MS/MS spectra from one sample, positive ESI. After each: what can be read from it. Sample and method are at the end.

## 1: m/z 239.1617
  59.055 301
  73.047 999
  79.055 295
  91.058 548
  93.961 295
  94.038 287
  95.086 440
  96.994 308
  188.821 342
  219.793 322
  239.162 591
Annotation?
Reads as siloxane background ion. A better scan would help confirm this. (p = 0.93) The spectrum may be mixed. Observed at 215 s. Energy setting: 35.

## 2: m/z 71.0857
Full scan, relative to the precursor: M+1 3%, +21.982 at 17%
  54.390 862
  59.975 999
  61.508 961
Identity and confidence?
Ion formula C5H11+; adduct and structure open. May be an in-source fragment. Much of the strong signal is not assigned to this ion. Observed at 215 s. Energy setting: 35.

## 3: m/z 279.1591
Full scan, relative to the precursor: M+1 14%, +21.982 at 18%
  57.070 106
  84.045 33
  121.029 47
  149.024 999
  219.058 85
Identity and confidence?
[M+H]+ of C16H22O4; probably Dibutyl phthalate, CCCCOC(=O)c1ccccc1C(=O)OCCCC or a near isomer. Likely class: Benzene and substituted derivatives. (p = 0.81). Observed at 218 s. Energy setting: 35.
Fragment ions: 57.070 C4H9+; 121.029 C7H5O2+; 149.024 C8H5O3+
Possible structures for C16H22O4 [M+H]+ (probability): Dibutyl phthalate, CCCCOC(=O)c1ccccc1C(=O)OCCCC (81%); Diisobutyl phthalate, CC(C)COC(=O)c1ccccc1C(=O)OCC(C)C (6%); something else (13%)

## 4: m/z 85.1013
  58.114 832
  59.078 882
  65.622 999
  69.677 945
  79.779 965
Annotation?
Ion formula probably C6H13+. A better scan would help confirm this. Much of the strong signal is not assigned to this ion. The spectrum may be mixed. Observed at 218 s. Energy setting: 35.

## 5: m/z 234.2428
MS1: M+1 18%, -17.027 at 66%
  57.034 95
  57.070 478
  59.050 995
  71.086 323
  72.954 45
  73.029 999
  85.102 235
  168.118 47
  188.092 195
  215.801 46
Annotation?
Ion C13H32NO2+, likely [M+NH4]+ of C13H28O2; structure open. (p = 0.91). Observed at 218 s. Energy setting: 35.
Fragment ions: 57.034 C3H5O+; 57.070 C4H9+; 59.050 C3H7O+; 71.086 C5H11+; 85.102 C6H13+

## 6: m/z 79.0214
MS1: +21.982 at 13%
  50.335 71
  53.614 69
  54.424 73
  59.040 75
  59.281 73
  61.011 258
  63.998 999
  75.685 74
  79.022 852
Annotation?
Ion C2H7OS+, likely [M+H]+ of C2H6OS; structure open. (p = 0.77). Observed at 219 s. Energy setting: 35.
Fragment ions: 61.011 C2H5S+ (loss of H2O); 79.022 C2H7OS+ precursor
Possible structures for C2H6OS [M+H]+ (probability): Dimethyl sulfoxide, C[S+](C)[O-] (38%); 2-Mercaptoethanol, OCCS (9%); 1-sulfanylethanol, CC(O)S (5%); something else (48%)

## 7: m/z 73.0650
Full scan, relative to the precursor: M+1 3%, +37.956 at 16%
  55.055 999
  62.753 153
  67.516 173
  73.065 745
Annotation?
Ion formula C4H9O+; adduct and structure open. A better scan would help confirm this. (p = 0.97). Observed at 220 s. Energy setting: 35.
Fragment ions: 55.055 C4H7+ (loss of H2O); 73.065 C4H9O+ precursor
Possible structures for C4H8O [M+H]+ (probability): 2-methylpropanal, CC(C)C=O (13%); Butanone, CCC(C)=O (7%); Butanal, CCCC=O (3%); something else (77%)

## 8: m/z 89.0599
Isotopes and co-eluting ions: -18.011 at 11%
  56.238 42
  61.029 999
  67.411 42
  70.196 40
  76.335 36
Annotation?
Ion C4H9O2+, likely [M+H]+ of C4H8O2; structure open. A better scan would help confirm this. (p = 0.72). Observed at 220 s. Energy setting: 35.
Fragment ions: 61.029 C2H5O2+ (loss of C2H4)
Possible structures for C4H8O2 [M+H]+ (probability): Ethyl acetate, CCOC(C)=O (42%); Isopropyl formate, CC(C)OC=O (7%); 1,3-Dioxane, C1COCOC1 (3%); something else (48%)

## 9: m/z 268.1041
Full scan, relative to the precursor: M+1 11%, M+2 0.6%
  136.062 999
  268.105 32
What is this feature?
Ion C10H14N5O4+, likely [M+H]+ of C10H13N5O4; structure open. A better scan would help confirm this. (p = 0.71). Observed at 220 s. Energy setting: 35.
Fragment ions: 136.062 C5H6N5+; 268.105 C10H14N5O4+ precursor
Possible structures for C10H13N5O4 [M+H]+ (probability): Adenosine, Nc1ncnc2c1ncn2C1OC(CO)C(O)C1O (31%); 2-(hydroxymethyl)-5-(2-imino-1H-purin-9-yl)oxolane-3,4-diol, N=c1nc2c(c[nH]1)ncn2C1OC(CO)C(O)C1O (4%); something else (65%)

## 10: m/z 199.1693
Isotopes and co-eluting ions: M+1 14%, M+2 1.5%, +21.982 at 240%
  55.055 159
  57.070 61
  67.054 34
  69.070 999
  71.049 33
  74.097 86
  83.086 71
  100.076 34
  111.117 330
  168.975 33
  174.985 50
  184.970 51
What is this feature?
Ion C12H23O2+, likely [M+H]+ of C12H22O2; structure open. (p = 0.87). Observed at 221 s. Energy setting: 35.
Fragment ions: 55.055 C4H7+; 57.070 C4H9+; 69.070 C5H9+; 83.086 C6H11+; 111.117 C8H15+ (loss of C4H8O2)

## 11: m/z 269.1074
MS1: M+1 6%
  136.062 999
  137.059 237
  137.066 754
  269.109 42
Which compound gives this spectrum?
Ion C10H14N5O4+, likely [M+H]+ of C10H13N5O4; structure open. What was isolated is the M+1 isotope of that ion. (p = 0.71). Observed at 222 s. Energy setting: 35.

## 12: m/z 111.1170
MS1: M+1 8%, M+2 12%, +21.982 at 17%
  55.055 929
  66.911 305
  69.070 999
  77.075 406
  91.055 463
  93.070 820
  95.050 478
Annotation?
Ion formula C8H15+; adduct and structure open. Observed at 222 s. Energy setting: 35.

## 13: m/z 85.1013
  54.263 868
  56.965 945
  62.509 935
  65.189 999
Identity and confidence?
Ion formula probably C6H13+. A better scan would help confirm this. Much of the strong signal is not assigned to this ion. The spectrum may be mixed. Observed at 223 s. Energy setting: 35.

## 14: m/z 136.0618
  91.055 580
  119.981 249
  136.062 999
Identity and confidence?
Ion formula C5H6N5+; adduct and structure open. A better scan would help confirm this. The spectrum may be mixed. Observed at 224 s. Energy setting: 35.

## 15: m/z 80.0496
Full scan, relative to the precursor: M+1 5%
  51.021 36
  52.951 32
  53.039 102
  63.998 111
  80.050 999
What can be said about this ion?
Ion formula probably C5H6N+. Observed at 224 s. Energy setting: 35.

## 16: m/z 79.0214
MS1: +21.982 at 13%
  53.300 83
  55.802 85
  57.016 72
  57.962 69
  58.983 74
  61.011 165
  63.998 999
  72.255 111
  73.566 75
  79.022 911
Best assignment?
Ion formula probably C2H7OS+. (p = 0.78). Observed at 224 s. Energy setting: 35.
Fragment ions: 61.011 C2H5S+ (loss of H2O); 79.022 C2H7OS+ precursor
Possible structures for C2H6OS [M+H]+ (probability): Dimethyl sulfoxide, C[S+](C)[O-] (10%); 2-Mercaptoethanol, OCCS (4%); something else (86%)

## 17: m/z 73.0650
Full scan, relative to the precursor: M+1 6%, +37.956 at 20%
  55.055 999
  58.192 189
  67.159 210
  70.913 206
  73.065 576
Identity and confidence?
Ion formula C4H9O+; adduct and structure open. A better scan would help confirm this. (p = 0.97). Observed at 225 s. Energy setting: 35.
Fragment ions: 55.055 C4H7+ (loss of H2O); 73.065 C4H9O+ precursor
Possible structures for C4H8O [M+H]+ (probability): 2-methylpropanal, CC(C)C=O (13%); Butanone, CCC(C)=O (6%); something else (81%)

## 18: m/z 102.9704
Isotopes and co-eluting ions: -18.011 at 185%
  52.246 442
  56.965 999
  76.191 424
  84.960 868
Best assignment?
Reads as inorganic or metal-containing ion. (p = 0.80). Observed at 226 s. Energy setting: 35.

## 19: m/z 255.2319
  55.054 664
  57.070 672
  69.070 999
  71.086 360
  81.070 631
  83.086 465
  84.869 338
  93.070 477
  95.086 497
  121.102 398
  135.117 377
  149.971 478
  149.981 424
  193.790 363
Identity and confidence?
Ion C16H31O2+, likely [M+H]+ of C16H30O2; structure open. (p = 0.80) The spectrum may be mixed. Observed at 226 s. Energy setting: 35.
Fragment ions: 55.054 C4H7+; 57.070 C4H9+; 69.070 C5H9+; 71.086 C5H11+; 81.070 C6H9+; 83.086 C6H11+; 93.070 C7H9+; 95.086 C7H11+; 121.102 C9H13+; 135.117 C10H15+

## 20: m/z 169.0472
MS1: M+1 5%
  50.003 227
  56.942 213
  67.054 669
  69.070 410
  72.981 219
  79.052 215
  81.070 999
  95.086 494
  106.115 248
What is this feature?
Ion C6H10NaO4+, likely [M+Na]+ of C6H10O4; structure open. A better scan would help confirm this. (p = 0.81). Observed at 227 s. Energy setting: 35.
Fragment ions: 67.054 C5H7+
Possible structures for C6H10O4 [M+Na]+ (probability): adipic acid, O=C(O)CCCCC(=O)O (34%); 2-Methylglutaric acid, CC(CCC(=O)O)C(=O)O (4%); 3-Methylglutaric acid, CC(CC(=O)O)CC(=O)O (3%); 2-ethylsuccinic acid, CCC(CC(=O)O)C(=O)O (3%); something else (56%)

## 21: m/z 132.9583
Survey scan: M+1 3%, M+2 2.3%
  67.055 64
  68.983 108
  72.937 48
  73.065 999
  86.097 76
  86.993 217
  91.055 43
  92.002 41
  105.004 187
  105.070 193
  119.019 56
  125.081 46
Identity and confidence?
No annotation. Observed at 229 s. Energy setting: 35.

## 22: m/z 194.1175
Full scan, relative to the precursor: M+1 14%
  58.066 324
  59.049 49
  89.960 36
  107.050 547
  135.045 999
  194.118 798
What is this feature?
[M]+ of C11H16NO2; best candidate, uncertain: (4-carboxyphenyl)methyl-trimethylazanium, C[N+](C)(C)Cc1ccc(C(=O)O)cc1. (p = 0.56). Observed at 229 s. Energy setting: 35.
Fragment ions: 58.066 C3H8N+; 59.049 C3H7O+; 107.050 C7H7O+ (loss of C4H9NO); 135.045 C8H7O2+ (loss of C3H9N); 194.118 C11H16NO2+ precursor
Possible structures for C11H16NO2 [M]+ (probability): (4-carboxyphenyl)methyl-trimethylazanium, C[N+](C)(C)Cc1ccc(C(=O)O)cc1 (56%); (3-carboxyphenyl)methyl-trimethylazanium, C[N+](C)(C)Cc1cccc(C(=O)O)c1 (6%); something else (38%)

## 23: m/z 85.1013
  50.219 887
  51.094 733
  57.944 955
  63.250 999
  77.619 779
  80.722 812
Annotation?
Ion formula probably C6H13+. A better scan would help confirm this. Much of the strong signal is not assigned to this ion. The spectrum may be mixed. Observed at 229 s. Energy setting: 35.

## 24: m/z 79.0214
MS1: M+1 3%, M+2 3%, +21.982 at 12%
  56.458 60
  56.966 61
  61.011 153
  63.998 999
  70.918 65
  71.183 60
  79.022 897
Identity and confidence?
[M+H]+ of C2H6OS; best candidate, uncertain: Dimethyl sulfoxide, C[S+](C)[O-]. (p = 0.63). Observed at 229 s. Energy setting: 35.
Fragment ions: 61.011 C2H5S+ (loss of H2O); 79.022 C2H7OS+ precursor
Possible structures for C2H6OS [M+H]+ (probability): Dimethyl sulfoxide, C[S+](C)[O-] (63%); 2-Mercaptoethanol, OCCS (13%); something else (24%)

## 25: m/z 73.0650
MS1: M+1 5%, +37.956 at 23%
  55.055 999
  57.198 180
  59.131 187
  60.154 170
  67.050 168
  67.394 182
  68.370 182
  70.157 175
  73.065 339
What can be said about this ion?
Ion formula probably C4H9O+. Observed at 230 s. Energy setting: 35.

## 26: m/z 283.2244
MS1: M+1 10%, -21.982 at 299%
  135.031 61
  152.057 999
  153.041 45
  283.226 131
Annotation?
Ion formula C15H32NaO3+; adduct and structure open. Another ion of the same compound would help confirm this. Much of the strong signal is not assigned to this ion. Observed at 231 s. Energy setting: 35.

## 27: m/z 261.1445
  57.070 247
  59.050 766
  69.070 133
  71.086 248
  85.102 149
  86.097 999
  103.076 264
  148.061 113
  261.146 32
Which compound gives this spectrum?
Ion C11H21N2O5+, likely [M+H]+ of C11H20N2O5; structure open. (p = 0.89) The spectrum may be mixed. Observed at 231 s. Energy setting: 35.
Fragment ions: 57.070 C4H9+; 59.050 C3H7O+; 69.070 C5H9+; 71.086 C5H11+; 85.102 C6H13+; 86.097 C5H12N+; 103.076 C5H11O2+; 148.061 C5H10NO4+; 261.146 C11H21N2O5+ precursor
Possible structures for C11H20N2O5 [M+H]+ (probability): Isoleucylglutamate, CCC(C)C(N)C(=O)NC(CCC(=O)O)C(=O)O (15%); Leu-Glu, CC(C)CC(N)C(=O)NC(CCC(=O)O)C(=O)O (14%); something else (71%)

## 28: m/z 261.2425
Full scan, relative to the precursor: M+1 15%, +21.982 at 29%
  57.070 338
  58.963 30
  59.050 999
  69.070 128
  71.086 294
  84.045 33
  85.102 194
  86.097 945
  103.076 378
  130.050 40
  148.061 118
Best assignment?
Fragments with one fitting formula: 103.076 C5H11O2+, 85.102 C6H13+, 71.086 C5H11+, 59.050 C3H7O+, 57.070 C4H9+. Observed at 232 s. Energy setting: 35.

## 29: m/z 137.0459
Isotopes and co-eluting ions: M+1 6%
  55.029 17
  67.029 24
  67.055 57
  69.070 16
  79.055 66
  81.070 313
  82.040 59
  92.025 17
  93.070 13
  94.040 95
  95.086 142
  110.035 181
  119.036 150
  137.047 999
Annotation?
Ion formula C5H5N4O+; adduct and structure open. Observed at 233 s. Energy setting: 35.

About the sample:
Organism: Vibrio cholerae
Acquired on: Thermo Fusion Orbitrap
Strain: N16961 background
Material: bacterial cells
Method: rp pos
Sample: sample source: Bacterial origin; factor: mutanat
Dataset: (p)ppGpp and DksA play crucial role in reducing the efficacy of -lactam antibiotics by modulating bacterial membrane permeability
